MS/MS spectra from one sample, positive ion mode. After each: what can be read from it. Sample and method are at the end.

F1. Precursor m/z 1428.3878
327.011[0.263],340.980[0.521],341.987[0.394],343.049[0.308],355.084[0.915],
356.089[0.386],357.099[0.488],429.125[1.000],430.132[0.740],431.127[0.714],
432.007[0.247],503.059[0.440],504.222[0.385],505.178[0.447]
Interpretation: Reads as siloxane background ion. A better scan would help confirm this. Estimated probability 0.93. It comes off at 26.6 min.

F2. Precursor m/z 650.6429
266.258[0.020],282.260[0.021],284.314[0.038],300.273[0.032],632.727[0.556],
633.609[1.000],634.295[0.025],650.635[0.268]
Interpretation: The ion is C42H84NO3+. A better scan would help confirm this. It comes off at 24.6 min.

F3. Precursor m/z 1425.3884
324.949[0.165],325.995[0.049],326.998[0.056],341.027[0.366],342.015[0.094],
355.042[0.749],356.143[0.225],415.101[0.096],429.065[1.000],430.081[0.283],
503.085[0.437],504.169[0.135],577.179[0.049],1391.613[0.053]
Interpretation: Reads as siloxane background ion. A better scan would help confirm this. Estimated probability 0.93. It comes off at 26.6 min.

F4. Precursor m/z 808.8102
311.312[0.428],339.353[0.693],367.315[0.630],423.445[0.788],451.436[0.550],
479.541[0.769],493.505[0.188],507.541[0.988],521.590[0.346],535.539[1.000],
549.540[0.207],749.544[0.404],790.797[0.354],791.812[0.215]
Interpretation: Tentative composition C52H106NO4+. It comes off at 30.8 min.

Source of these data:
Sample origin: Homo sapiens
Extract: modified Folch chloroform/methanol
Material: plasma
Method: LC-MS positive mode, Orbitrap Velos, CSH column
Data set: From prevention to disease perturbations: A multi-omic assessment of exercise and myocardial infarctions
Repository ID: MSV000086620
